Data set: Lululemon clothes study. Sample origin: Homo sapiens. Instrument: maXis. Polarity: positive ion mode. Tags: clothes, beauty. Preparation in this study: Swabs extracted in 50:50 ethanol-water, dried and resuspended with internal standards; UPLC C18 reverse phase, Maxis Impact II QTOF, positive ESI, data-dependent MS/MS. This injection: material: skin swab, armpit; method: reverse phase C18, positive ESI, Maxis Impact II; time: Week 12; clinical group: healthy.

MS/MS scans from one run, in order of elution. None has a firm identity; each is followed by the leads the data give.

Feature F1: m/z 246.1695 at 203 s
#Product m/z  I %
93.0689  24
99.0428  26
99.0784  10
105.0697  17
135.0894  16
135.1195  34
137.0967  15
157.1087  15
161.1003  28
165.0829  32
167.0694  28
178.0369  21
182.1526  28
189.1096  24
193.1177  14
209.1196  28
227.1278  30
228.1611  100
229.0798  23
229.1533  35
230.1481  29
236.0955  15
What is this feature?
Ion formula probably C12H24NO4+.

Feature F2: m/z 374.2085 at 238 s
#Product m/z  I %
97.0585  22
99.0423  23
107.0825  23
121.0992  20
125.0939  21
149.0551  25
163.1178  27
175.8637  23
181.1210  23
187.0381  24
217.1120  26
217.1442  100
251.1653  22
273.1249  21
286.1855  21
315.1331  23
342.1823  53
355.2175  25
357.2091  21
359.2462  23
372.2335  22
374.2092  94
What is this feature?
Losses from the precursor: CH4O to 342.1823, C3H9N to 315.1331. Formula: undetermined. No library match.

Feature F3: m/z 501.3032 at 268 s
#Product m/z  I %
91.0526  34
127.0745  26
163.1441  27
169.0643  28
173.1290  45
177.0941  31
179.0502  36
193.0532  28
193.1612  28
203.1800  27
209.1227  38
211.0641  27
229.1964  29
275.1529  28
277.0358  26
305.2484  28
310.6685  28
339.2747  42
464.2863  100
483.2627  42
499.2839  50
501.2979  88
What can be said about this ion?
Ion formula probably C25H45N2O6S+. A better scan would help confirm this. Confidence 0.73.
Peak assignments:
- 501.2979 precursor
- 339.2747 C21H39OS+ (C4H6N2O5 lost)
- 275.1529 C19H19N2+
- 211.0641 C7H15O5S+
- 203.1800 C15H23+
- 193.0532 C7H13O4S+
- 177.0941 C8H17O2S+
- 173.1290 C8H17N2O2+
- 163.1441 C7H19N2O2+
- 127.0745 C7H11O2+
- 91.0526 C7H7+
Possible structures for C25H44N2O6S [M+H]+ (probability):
- CCCCCCCCCCC=CC=CC(SCC(N)C(=O)NCC(=O)O)C(O)CCCC(=O)O 0.22
- not listed 0.78

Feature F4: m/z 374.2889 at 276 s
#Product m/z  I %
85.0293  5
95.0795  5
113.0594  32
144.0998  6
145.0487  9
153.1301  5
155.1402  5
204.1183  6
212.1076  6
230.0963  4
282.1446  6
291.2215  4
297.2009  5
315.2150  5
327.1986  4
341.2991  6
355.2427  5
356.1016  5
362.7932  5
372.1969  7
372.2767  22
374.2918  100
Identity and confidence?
Losses from the precursor: C3H9N to 315.2150. Fragments with one fitting formula: 85.0293 C4H5O2+. Tentative formulas, best first: C20H40NO5+ 0.17. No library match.

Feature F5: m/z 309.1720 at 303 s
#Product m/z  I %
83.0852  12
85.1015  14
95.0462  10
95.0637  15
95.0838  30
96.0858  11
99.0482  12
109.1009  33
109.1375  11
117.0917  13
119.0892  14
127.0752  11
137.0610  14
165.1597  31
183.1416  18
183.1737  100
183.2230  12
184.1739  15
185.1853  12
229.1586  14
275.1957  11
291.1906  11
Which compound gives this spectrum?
Ion formula probably C14H29O5S+. Confidence 0.58.
Peak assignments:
- 183.1737 C12H23O+ (C2H6O4S lost)
- 137.0610 C8H9O2+ (C6H20O3S lost)
- 127.0752 C7H11O2+ (C7H18O3S lost)
- 119.0892 C6H15S+ (C8H14O5 lost)
- 117.0917 C6H13O2+ (C8H16O3S lost)
- 109.1009 C8H13+
- 95.0838 C7H11+
- 85.1015 C6H13+
- 83.0852 C6H11+
Possible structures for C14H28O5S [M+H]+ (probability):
- 2-dodecanoyloxyethanesulfonic acid, CCCCCCCCCCCC(=O)OCCS(=O)(=O)O 0.38
- 2-hydroxyethylsulfonyl dodecanoate, CCCCCCCCCCCC(=O)OS(=O)(=O)CCO 0.07
- not listed 0.55

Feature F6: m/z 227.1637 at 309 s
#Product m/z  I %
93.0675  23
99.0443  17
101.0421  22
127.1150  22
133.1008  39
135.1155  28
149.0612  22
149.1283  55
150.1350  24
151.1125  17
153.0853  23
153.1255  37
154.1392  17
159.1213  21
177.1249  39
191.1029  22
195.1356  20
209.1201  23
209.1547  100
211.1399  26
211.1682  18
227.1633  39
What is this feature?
Composition C13H23O3+; not identified further. Much of the strong signal is not assigned to this ion.

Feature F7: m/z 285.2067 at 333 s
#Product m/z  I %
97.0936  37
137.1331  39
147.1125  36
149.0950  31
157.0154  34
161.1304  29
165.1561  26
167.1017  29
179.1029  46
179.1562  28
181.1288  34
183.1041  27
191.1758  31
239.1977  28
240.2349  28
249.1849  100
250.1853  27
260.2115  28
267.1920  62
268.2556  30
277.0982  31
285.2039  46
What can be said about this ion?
Ion formula probably C16H29O4+. Much of the strong signal is not assigned to this ion.

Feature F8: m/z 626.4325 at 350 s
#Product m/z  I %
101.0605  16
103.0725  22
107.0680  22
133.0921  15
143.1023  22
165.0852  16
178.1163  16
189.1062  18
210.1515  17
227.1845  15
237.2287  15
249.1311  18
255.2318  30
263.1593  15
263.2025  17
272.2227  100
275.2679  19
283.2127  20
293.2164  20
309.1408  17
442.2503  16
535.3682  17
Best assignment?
Losses from the precursor: C3H9NO2 to 535.3682. Formula: undetermined. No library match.

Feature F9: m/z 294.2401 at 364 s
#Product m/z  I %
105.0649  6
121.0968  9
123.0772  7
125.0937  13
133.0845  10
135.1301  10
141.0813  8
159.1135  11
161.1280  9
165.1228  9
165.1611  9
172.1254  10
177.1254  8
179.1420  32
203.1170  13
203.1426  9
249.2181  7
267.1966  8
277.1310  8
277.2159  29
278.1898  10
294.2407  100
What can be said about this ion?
Composition C16H33NNaO2+; not identified further. Another ion of the same compound would help confirm this.

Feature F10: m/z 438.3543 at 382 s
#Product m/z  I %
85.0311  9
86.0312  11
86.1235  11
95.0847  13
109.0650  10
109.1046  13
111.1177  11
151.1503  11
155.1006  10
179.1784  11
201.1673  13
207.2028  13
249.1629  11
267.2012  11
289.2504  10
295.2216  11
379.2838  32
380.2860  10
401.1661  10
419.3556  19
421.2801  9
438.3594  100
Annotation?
Ion formula probably C26H48NO4+. A better scan would help confirm this.

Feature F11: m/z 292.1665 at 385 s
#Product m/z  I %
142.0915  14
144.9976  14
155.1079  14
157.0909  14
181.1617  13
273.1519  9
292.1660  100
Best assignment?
Ion formula probably C18H23NNaO+. Another ion of the same compound would help confirm this.

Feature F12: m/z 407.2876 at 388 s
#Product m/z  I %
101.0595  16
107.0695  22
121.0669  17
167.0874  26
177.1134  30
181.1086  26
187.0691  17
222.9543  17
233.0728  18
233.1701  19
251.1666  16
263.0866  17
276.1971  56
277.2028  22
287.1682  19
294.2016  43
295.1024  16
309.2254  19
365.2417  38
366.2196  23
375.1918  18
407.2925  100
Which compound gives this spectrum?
Losses from the precursor: C3H6 to 365.2417. Fragments with one fitting formula: 107.0695 C4H11O3+. Formula: undetermined. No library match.

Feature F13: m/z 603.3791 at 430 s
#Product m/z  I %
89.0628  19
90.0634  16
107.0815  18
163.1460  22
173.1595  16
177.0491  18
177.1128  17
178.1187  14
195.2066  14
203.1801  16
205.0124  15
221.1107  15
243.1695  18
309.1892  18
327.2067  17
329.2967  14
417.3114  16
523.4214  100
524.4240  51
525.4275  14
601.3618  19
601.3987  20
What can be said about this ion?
Ion formula probably C28H59O11S+. Another ion of the same compound would help confirm this.

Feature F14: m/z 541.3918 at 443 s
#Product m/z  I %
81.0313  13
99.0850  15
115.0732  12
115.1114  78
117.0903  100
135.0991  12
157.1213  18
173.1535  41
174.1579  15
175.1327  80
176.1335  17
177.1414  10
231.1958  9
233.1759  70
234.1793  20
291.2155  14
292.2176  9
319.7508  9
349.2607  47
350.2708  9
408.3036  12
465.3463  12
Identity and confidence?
[M+H]+ of C27H56O10, probably PPG (9), CC(O)COC(C)COC(C)COC(C)COC(C)COC(C)COC(C)COC(C)COC(C)CO. Class: Organooxygen compounds. Confidence 0.83.
Peak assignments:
- 465.3463 C24H49O8+ (C3H8O2 lost)
- 349.2607 C18H37O6+ (C9H20O4 lost)
- 291.2155 C15H31O5+
- 233.1759 C12H25O4+
- 231.1958 C13H27O3+
- 175.1327 C9H19O3+
- 173.1535 C10H21O2+
- 157.1213 C9H17O2+
- 117.0903 C6H13O2+
- 115.1114 C7H15O+
Possible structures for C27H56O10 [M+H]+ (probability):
- PPG (9), CC(O)COC(C)COC(C)COC(C)COC(C)COC(C)COC(C)COC(C)COC(C)CO 0.83
- not listed 0.17

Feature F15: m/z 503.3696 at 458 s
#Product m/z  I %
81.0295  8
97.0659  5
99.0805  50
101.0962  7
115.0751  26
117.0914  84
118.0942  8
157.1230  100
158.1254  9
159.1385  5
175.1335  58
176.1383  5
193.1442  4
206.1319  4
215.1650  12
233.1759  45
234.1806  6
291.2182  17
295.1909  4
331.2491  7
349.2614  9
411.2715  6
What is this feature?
Tentative formulas, best first: C26H51N2O7+ 0.18. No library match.

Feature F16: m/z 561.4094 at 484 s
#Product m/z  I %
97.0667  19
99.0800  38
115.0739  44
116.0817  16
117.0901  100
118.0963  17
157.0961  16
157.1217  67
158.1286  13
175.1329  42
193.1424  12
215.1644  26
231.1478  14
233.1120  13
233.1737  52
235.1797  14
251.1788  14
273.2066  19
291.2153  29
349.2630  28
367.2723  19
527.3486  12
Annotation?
Fragments with one fitting formula: 97.0667 C6H9O+. Formula: undetermined. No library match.

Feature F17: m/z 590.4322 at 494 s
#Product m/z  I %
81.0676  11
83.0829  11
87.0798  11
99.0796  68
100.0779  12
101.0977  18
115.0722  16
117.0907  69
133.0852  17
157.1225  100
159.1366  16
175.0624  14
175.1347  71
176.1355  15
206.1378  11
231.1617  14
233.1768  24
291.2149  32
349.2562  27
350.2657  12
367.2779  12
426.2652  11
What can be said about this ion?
Fragments with one fitting formula: 101.0977 C6H13O+. Formula: undetermined. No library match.

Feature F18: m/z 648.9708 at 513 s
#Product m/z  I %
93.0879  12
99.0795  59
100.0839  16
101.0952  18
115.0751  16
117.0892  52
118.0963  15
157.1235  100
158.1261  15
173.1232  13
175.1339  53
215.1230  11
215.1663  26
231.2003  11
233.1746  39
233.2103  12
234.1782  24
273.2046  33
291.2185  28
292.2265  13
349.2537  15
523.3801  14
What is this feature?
Fragments with one fitting formula: 118.0963 C4H12N3O+. Formula: undetermined. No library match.

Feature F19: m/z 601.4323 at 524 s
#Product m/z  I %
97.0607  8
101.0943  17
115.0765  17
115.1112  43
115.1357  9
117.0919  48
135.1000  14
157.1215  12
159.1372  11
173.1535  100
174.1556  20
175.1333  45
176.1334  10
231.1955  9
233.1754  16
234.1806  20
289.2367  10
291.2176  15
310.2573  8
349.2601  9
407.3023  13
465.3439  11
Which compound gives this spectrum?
Fragments with one fitting formula: 135.1000 C6H15O3+. Tentative formulas, best first: C33H61O9+ 0.44. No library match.

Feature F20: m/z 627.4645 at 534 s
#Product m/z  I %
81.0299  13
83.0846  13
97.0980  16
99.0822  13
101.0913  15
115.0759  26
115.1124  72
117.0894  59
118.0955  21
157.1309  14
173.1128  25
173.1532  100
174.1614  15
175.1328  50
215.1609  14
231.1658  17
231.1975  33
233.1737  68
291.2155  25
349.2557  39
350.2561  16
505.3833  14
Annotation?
Fragments with one fitting formula: 174.1614 C8H20N3O+, 99.0822 C6H11O+, 83.0846 C6H11+. Formula: undetermined. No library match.
